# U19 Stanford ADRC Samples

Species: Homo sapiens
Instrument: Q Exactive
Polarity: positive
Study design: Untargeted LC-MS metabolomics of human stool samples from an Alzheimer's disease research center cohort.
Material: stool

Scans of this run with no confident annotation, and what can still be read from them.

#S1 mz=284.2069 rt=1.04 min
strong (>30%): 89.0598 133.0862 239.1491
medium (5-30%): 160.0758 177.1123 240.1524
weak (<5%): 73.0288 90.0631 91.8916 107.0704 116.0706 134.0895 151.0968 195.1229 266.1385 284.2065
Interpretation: [M+NH4]+ of C12H26O6; best candidate, uncertain: 3,6,9,12,15-Pentaoxaheptadecan-1-ol, CCOCCOCCOCCOCCOCCO. Class: Organooxygen compounds.
Structure candidates for C12H26O6 [M+NH4]+, most likely first: 55% 3,6,9,12,15-Pentaoxaheptadecan-1-ol, CCOCCOCCOCCOCCOCCO; 45% not listed
Annotated peaks: 89.0598: C4H9O2+ (C8H21NO4 lost); 133.0862: C6H13O3+ (C6H17NO3 lost); 151.0968: C6H15O4+ (C6H15NO2 lost); 239.1491: C10H23O6+ (C2H7N lost); 284.2065: precursor

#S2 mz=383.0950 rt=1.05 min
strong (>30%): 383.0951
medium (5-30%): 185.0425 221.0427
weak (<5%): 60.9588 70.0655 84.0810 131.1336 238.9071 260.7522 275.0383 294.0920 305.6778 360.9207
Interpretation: Neutral losses: C6H10O5 to 221.0427. By mass alone: 84.0810 C5H10N+, 70.0655 C4H8N+.

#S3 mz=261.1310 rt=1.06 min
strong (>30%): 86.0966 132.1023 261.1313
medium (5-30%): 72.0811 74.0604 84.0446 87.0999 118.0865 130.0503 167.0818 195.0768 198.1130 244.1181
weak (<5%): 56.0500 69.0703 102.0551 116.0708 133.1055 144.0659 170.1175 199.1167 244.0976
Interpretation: By mass alone: 167.0818 C8H11N2O2+, 132.1023 C6H14NO2+, 118.0865 C5H12NO2+, 86.0966 C5H12N+, 84.0446 C4H6NO+, 74.0604 C3H8NO+, 72.0811 C4H10N+. Often a marker: 86.0966 (leucine or isoleucine immonium), 84.0446 (glutamate or glutamine fragment); isomers are possible. Formula candidates: C8H17N6O4+, score 0.16.

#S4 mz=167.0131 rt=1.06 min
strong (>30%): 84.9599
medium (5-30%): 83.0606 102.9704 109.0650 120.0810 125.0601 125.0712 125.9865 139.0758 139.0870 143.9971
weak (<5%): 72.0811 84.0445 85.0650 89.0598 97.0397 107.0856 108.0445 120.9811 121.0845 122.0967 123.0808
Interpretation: Probably not a sample metabolite as such: calcium adduct ion, CaC5H7N2O2+. This scan alone may not settle the call.

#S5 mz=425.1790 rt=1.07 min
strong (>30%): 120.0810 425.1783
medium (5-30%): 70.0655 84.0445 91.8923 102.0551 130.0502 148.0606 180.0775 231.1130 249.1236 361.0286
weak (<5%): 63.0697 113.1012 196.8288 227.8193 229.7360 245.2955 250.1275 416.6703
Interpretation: By mass alone: 130.0502 C5H8NO3+, 120.0810 C8H10N+, 102.0551 C4H8NO2+, 84.0445 C4H6NO+, 70.0655 C4H8N+. Often a marker: 120.0810 (phenylalanine immonium), 84.0445 (glutamate or glutamine fragment), 70.0655 (proline immonium); isomers are possible.

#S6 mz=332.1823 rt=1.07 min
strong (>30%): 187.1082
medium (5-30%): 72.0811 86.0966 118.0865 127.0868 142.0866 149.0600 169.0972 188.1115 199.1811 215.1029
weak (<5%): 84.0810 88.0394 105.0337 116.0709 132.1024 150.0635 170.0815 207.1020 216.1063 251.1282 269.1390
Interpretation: [M+H]+ of C14H25N3O6; a weak lead is Asp-Val-Val, CC(C)C(NC(=O)C(NC(=O)C(N)CC(=O)O)C(C)C)C(=O)O or something close to it. Class: Polypeptides.
Structure candidates for C14H25N3O6 [M+H]+, most likely first: 63% Asp-Val-Val, CC(C)C(NC(=O)C(NC(=O)C(N)CC(=O)O)C(C)C)C(=O)O; 37% not listed
Annotated peaks: 72.0811: C4H10N+; 86.0966: C5H12N+; 118.0865: C5H12NO2+; 127.0868: C6H11N2O+; 142.0866: C7H12NO2+ (C7H14N2O4 lost); 149.0600: C9H9O2+ (C5H17N3O4 lost); 169.0972: C8H13N2O2+ (C6H13NO4 lost); 187.1082: C8H15N2O3+ (C6H11NO3 lost); 199.1811: C11H23N2O+ (C3H3NO5 lost); 215.1029: C9H15N2O4+ (C5H11NO2 lost)

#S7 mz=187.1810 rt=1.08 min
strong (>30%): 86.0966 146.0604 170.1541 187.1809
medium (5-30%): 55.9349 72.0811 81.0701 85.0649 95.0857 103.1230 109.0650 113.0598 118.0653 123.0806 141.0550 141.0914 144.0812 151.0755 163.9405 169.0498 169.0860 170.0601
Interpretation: C10H23N2O+; most likely C10H22N2O as [M+H]+. No structure assigned.

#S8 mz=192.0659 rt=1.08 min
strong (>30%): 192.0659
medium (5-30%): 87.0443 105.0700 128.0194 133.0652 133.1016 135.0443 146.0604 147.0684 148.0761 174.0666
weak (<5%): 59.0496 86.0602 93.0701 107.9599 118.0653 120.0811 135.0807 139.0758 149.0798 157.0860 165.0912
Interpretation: C10H10NO3+; most likely C10H9NO3 as [M+H]+. No structure assigned.
Annotated peaks: 87.0443: C4H7O2+ (C6H3NO lost); 93.0701: C7H9+ (C3HNO3 lost); 105.0700: C8H9+ (C2HNO3 lost); 118.0653: C8H8N+ (C2H2O3 lost); 120.0811: C8H10N+ (C2O3 lost); 133.0652: C9H9O+ (CHNO2 lost); 135.0443: C8H7O2+ (C2H3NO lost); 146.0604: C9H8NO+ (CH2O2 lost); 147.0684: C9H9NO+•; 148.0761: C9H10NO+ (CO2 lost); 192.0659: precursor

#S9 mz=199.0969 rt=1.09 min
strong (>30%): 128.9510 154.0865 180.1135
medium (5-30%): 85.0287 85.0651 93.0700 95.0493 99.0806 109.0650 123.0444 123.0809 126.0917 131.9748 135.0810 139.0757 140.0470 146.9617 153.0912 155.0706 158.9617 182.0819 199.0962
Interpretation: C10H15O4+; most likely C10H14O4 as [M+H]+. No structure assigned. Some main peaks are unassigned, so the spectrum may be mixed.

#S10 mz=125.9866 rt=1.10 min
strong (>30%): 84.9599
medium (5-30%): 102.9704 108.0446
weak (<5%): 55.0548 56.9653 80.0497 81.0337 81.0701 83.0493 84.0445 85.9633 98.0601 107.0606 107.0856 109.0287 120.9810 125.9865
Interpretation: Probably not a sample metabolite as such: calcium adduct ion, CaC3H4NO2+.

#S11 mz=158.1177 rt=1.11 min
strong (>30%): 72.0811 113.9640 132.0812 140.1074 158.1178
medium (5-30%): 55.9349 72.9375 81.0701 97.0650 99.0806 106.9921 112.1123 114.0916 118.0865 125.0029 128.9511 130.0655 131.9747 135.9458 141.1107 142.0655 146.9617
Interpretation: The ion is C8H16NO2+.

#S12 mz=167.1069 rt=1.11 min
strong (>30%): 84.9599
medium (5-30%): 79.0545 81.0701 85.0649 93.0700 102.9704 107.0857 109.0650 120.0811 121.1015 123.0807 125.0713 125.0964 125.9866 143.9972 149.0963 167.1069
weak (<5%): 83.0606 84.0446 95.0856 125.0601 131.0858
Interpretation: Neutral losses: C2H4O2 to 107.0857. By mass alone: 149.0963 C10H13O+, 125.0964 C8H13O+, 125.0713 C6H9N2O+, 123.0807 C8H11O+, 121.1015 C9H13+, 120.0811 C8H10N+, 109.0650 C7H9O+, 107.0857 C8H11+, 93.0700 C7H9+, 85.0649 C5H9O+, 81.0701 C6H9+, 79.0545 C6H7+.

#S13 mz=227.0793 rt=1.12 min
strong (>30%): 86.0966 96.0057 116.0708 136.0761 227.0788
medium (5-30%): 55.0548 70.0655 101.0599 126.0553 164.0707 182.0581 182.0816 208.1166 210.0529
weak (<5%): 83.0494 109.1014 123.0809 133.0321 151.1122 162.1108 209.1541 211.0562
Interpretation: [M+Na]+ of C11H12N2O2; best candidate, uncertain: Tryptophan, NC(Cc1c[nH]c2ccccc12)C(=O)O.
Structure candidates for C11H12N2O2 [M+Na]+, most likely first: 55% Tryptophan, NC(Cc1c[nH]c2ccccc12)C(=O)O; 45% not listed
Annotated peaks: 55.0548: C4H7+ (C7H5N2NaO2 lost); 70.0655: C4H8N+ (C7H4NNaO2 lost); 96.0057: C2H3NNaO2+ (C9H9N lost); 101.0599: C5H9O2+ (C6H3N2Na lost); 116.0708: C5H10NO2+ (C6H2NNa lost); 126.0553: C6H8NO2+ (C5H4NNa lost); 136.0761: C8H10NO+ (C3H2NNaO lost); 164.0707: C9H10NO2+ (C2H2NNa lost); 182.0581: C10H9NNaO+ (CH3NO lost); 182.0816: C10H11N2Na+•; 210.0529: C11H9NNaO2+ (NH3 lost); 227.0788: precursor

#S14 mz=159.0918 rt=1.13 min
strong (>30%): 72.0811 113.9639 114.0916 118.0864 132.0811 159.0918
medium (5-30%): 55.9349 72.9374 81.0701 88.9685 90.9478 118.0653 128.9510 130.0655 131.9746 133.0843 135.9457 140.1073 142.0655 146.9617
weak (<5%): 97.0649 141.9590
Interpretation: Ion formula probably C10H11N2+. Some main peaks are unassigned, so the spectrum may be mixed.

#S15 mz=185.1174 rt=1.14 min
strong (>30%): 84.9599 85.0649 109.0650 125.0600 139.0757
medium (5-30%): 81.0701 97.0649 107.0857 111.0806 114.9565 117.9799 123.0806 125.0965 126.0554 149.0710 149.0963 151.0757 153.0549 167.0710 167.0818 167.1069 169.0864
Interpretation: C10H17O3+; most likely C10H16O3 as [M+H]+. No structure assigned.
Annotated peaks: 81.0701: C6H9+ (C4H8O3 lost); 85.0649: C5H9O+ (C5H8O2 lost); 97.0649: C6H9O+ (C4H8O2 lost); 107.0857: C8H11+ (C2H6O3 lost); 109.0650: C7H9O+ (C3H8O2 lost); 111.0806: C7H11O+ (C3H6O2 lost); 123.0806: C8H11O+ (C2H6O2 lost); 125.0600: C7H9O2+ (C3H8O lost); 125.0965: C8H13O+ (C2H4O2 lost); 139.0757: C8H11O2+ (C2H6O lost); 149.0963: C10H13O+ (2 H2O lost); 151.0757: C9H11O2+ (CH6O lost); 167.1069: C10H15O2+ (H2O lost); 169.0864: C9H13O3+ (CH4 lost)

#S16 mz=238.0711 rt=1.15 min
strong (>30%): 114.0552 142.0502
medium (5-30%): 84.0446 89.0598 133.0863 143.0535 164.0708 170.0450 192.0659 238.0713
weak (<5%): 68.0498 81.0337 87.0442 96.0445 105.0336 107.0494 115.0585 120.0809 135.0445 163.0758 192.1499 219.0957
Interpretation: [M+H]+ of C11H11NO5; best candidate, uncertain: O=C(CN1C(=O)CCC1C(=O)O)c1ccco1. Class: Carboxylic acids and derivatives.
Structure candidates for C11H11NO5 [M+H]+, most likely first: 69% O=C(CN1C(=O)CCC1C(=O)O)c1ccco1; 31% not listed
Annotated peaks: 68.0498: C4H6N+ (C7H6O5 lost); 84.0446: C4H6NO+ (C7H6O4 lost); 114.0552: C5H8NO2+ (C6H4O3 lost); 142.0502: C6H8NO3+ (C5H4O2 lost); 164.0708: C9H10NO2+ (C2H2O3 lost); 170.0450: C7H8NO4+ (C4H4O lost); 192.0659: C10H10NO3+ (CH2O2 lost); 238.0713: precursor

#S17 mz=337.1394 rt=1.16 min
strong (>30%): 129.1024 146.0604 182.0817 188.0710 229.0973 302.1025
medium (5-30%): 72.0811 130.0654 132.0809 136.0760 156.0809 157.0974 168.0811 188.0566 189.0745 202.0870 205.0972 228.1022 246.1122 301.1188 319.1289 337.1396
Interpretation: C16H21N2O6+; most likely C16H20N2O6 as [M+H]+. No structure assigned. This scan alone may not settle the call.
Annotated peaks: 72.0811: C4H10N+; 129.1024: C6H13N2O+; 130.0654: C9H8N+; 132.0809: C9H10N+; 136.0760: C8H10NO+; 146.0604: C9H8NO+ (C7H13NO5 lost); 156.0809: C11H10N+ (C5H11NO6 lost); 157.0974: C7H13N2O2+ (C9H8O4 lost); 168.0811: C12H10N+ (C4H11NO6 lost); 182.0817: C9H12NO3+ (C7H9NO3 lost); 188.0566: C7H10NO5+ (C9H11NO lost); 188.0710: C11H10NO2+ (C5H11NO4 lost); 202.0870: C12H12NO2+ (C4H9NO4 lost); 205.0972: C11H13N2O2+ (C5H8O4 lost); 228.1022: C14H14NO2+ (C2H7NO4 lost); 229.0973: C13H13N2O2+ (C3H8O4 lost); 246.1122: C14H16NO3+ (C2H5NO3 lost); 301.1188: C16H17N2O4+ (2 H2O lost); 302.1025: C16H16NO5+ (H2O + NH3 lost); 319.1289: C16H19N2O5+ (H2O lost); 337.1396: precursor

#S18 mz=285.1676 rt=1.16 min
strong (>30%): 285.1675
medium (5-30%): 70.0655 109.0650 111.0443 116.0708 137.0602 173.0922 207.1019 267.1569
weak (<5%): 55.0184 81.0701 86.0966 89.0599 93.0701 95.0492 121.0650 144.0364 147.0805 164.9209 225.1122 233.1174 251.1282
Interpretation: Neutral losses: H2O to 267.1569. By mass alone: 93.0701 C7H9+, 89.0599 C4H9O2+, 86.0966 C5H12N+, 81.0701 C6H9+, 70.0655 C4H8N+, 55.0184 C3H3O+. Often a marker: 89.0599 (polyethylene glycol unit), 86.0966 (leucine or isoleucine immonium), 70.0655 (proline immonium); isomers are possible.

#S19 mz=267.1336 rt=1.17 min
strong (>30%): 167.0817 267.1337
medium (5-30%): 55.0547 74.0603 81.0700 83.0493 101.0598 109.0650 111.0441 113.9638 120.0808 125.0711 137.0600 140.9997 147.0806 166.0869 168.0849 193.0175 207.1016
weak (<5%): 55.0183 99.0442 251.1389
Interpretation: Ion formula probably C13H19N2O4+.
Annotated peaks: 55.0183: C3H3O+; 55.0547: C4H7+; 74.0603: C3H8NO+ (C10H11NO3 lost); 81.0700: C6H9+ (C7H10N2O4 lost); 83.0493: C5H7O+ (C8H12N2O3 lost); 99.0442: C5H7O2+ (C8H12N2O2 lost); 101.0598: C5H9O2+ (C8H10N2O2 lost); 109.0650: C7H9O+ (C6H10N2O3 lost); 111.0441: C6H7O2+ (C7H12N2O2 lost); 120.0808: C8H10N+ (C5H9NO4 lost); 125.0711: C6H9N2O+ (C7H10O3 lost); 137.0600: C8H9O2+ (C5H10N2O2 lost); 147.0806: C10H11O+ (C3H8N2O3 lost); 166.0869: C9H12NO2+ (C4H7NO2 lost); 167.0817: C8H11N2O2+ (C5H8O2 lost); 207.1016: C12H15O3+ (CH4N2O lost); 267.1337: precursor

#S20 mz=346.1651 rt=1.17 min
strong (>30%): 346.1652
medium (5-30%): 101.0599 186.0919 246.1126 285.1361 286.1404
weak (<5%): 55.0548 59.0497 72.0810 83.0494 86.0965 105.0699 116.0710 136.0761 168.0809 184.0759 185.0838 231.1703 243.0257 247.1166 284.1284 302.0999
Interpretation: Ion formula probably C19H24NO5+. This scan alone may not settle the call.
Annotated peaks: 55.0548: C4H7+; 59.0497: C3H7O+; 83.0494: C5H7O+; 86.0965: C5H12N+; 101.0599: C5H9O2+; 168.0809: C12H10N+ (C7H14O5 lost); 185.0838: C12H11NO+•; 186.0919: C12H12NO+ (C7H12O4 lost); 246.1126: C14H16NO3+ (C5H8O2 lost); 284.1284: C17H18NO3+ (C2H6O2 lost); 285.1361: C17H19NO3+•; 346.1652: precursor

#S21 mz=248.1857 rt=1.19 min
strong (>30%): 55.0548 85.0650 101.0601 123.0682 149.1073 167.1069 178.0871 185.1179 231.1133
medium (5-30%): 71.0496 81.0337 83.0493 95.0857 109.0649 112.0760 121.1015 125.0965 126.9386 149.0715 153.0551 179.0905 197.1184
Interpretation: Ion formula probably C12H26NO4+.
Annotated peaks: 55.0548: C4H7+ (C8H19NO4 lost); 71.0496: C4H7O+ (C8H19NO3 lost); 81.0337: C5H5O+ (C7H21NO3 lost); 83.0493: C5H7O+ (C7H19NO3 lost); 85.0650: C5H9O+ (C7H17NO3 lost); 95.0857: C7H11+ (C5H15NO4 lost); 101.0601: C5H9O2+ (C7H17NO2 lost); 109.0649: C7H9O+ (C5H17NO3 lost); 121.1015: C9H13+ (C3H13NO4 lost); 125.0965: C8H13O+ (C4H13NO3 lost); 167.1069: C10H15O2+ (C2H11NO2 lost); 185.1179: C10H17O3+ (C2H9NO lost)

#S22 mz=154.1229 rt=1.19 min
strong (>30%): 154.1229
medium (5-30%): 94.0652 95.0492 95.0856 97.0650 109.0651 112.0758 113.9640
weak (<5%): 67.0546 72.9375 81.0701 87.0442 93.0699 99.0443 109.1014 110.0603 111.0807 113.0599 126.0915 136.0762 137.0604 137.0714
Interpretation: The ion is C9H16NO+.
Structure candidates for C9H15NO [M+H]+, most likely first: 10% Gabapentin-lactam, O=C1CC2(CCCCC2)CN1; 5% 6-propan-2-yl-3-azabicyclo[4.1.0]heptan-2-one, CC(C)C12CCNC(=O)C1C2; 4% N-propylhexa-2,4-dienamide, CC=CC=CC(=O)NCCC; 81% not listed
Annotated peaks: 67.0546: C5H7+ (C4H9NO lost); 81.0701: C6H9+ (C3H7NO lost); 93.0699: C7H9+ (C2H7NO lost); 94.0652: C6H8N+ (C3H8O lost); 95.0492: C6H7O+ (C3H9N lost); 95.0856: C7H11+ (C2H5NO lost); 97.0650: C6H9O+ (C3H7N lost); 109.0651: C7H9O+ (C2H7N lost); 109.1014: C8H13+ (CH3NO lost); 110.0603: C6H8NO+ (C3H8 lost); 111.0807: C7H11O+ (C2H5N lost); 112.0758: C6H10NO+ (C3H6 lost); 126.0915: C7H12NO+ (C2H4 lost); 154.1229: precursor
